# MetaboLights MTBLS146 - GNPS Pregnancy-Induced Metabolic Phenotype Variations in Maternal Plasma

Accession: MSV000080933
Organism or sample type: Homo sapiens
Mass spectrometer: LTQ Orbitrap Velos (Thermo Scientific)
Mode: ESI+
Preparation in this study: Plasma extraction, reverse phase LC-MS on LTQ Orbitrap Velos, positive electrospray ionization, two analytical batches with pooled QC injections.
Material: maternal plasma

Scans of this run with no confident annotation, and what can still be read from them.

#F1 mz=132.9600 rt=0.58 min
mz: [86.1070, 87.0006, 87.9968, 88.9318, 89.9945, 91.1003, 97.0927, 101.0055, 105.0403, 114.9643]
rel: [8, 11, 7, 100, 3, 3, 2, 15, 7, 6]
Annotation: Likely inorganic or metal-containing ion. A better scan would help confirm this. Estimated probability 0.78.

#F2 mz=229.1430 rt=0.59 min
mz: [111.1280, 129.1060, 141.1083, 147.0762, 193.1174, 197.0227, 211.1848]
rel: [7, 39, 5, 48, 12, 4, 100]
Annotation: Tentative composition C12H21O4+. A better scan would help confirm this. Much of the strong signal is not assigned to this ion.

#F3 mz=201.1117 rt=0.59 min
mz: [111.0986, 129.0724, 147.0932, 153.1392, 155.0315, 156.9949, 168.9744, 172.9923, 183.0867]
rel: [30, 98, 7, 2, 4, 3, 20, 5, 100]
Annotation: Tentative composition C10H17O4+. A better scan would help confirm this. Much of the strong signal is not assigned to this ion.
